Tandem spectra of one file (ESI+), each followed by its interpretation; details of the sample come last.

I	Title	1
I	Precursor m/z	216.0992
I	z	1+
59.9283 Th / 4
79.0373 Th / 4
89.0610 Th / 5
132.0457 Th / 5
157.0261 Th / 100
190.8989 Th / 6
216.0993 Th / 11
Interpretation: Ion formula probably C11H15NNaO2+. Estimated probability 0.69. Retention time: 2.4 min.
Annotated peaks: 216.0993 = C11H15NNaO2+ (precursor) | 157.0261 = C8H6NaO2+

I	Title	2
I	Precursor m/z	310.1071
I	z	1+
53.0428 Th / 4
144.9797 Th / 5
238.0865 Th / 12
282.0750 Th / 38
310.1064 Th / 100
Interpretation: Likely formula C18H15NO4 ([M+H]+, ion C18H16NO4+). Estimated probability 0.83. Retention time: 2.7 min.
Ranked candidates for C18H15NO4 [M+H]+: 43% ethyl 4-(1,3-dioxo-4H-isoquinolin-2-yl)benzoate, CCOC(=O)c1ccc(N2C(=O)Cc3ccccc3C2=O)cc1 | 3% ethyl 2-(4-hydroxyphenyl)-4-oxo-1H-quinoline-6-carboxylate, CCOC(=O)c1ccc2[nH]c(-c3ccc(O)cc3)cc(=O)c2c1 | 3% ethyl 2-(4-hydroxyphenyl)-4-oxoquinoline-1-carboxylate, CCOC(=O)n1c(-c2ccc(O)cc2)cc(=O)c2ccccc21 | 51% other
Annotated peaks: 310.1064 = C18H16NO4+ (precursor) | 282.0750 = C16H12NO4+ | 238.0865 = C15H12NO2+

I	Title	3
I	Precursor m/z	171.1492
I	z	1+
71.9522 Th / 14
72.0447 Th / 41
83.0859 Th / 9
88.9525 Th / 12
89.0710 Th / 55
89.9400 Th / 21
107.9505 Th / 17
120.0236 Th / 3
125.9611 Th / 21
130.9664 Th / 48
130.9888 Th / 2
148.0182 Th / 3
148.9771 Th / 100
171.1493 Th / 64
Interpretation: Ion formula probably C9H19N2O+. Some main peaks are unassigned, so the spectrum may be mixed. Retention time: 2.6 min.

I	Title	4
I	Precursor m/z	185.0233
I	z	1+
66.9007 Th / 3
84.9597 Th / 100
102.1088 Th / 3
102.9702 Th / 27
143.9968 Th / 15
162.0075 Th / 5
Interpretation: Probably not a sample metabolite as such: calcium adduct ion, CaC5H9N2O3+. Estimated probability 0.93. Retention time: 2.5 min.

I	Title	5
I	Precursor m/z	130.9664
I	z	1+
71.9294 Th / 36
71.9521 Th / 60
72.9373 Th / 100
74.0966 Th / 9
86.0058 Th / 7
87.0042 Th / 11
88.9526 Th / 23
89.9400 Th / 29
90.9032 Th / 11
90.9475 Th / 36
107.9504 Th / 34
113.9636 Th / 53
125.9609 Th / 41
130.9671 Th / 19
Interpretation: Likely inorganic or metal-containing ion. Estimated probability 0.80. Retention time: 2.7 min.

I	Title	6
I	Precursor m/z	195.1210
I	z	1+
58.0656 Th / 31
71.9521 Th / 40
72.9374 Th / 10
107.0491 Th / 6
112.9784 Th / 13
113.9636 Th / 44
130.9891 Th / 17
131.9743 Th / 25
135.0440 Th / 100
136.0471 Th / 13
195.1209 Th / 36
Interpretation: Composition C11H16NO2+; not identified further. What was isolated is the M+1 isotope of that ion. Retention time: 2.6 min.

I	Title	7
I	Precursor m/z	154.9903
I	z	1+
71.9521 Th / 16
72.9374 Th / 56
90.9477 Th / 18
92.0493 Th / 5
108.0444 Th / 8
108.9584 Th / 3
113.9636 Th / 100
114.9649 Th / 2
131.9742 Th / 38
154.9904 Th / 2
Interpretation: Likely inorganic or metal-containing ion. Estimated probability 0.80. Retention time: 2.6 min.

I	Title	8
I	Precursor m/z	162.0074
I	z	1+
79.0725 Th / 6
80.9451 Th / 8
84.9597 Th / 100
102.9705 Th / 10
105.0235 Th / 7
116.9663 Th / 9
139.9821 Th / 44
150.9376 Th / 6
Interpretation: Likely inorganic or metal-containing ion. Estimated probability 0.80. Retention time: 2.6 min.

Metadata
Acquired on: Q Exactive
Method: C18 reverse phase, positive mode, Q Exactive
Run type: standard
Material: standard mix
Title: CMI - SEED - Cecum Metabolomics
Repository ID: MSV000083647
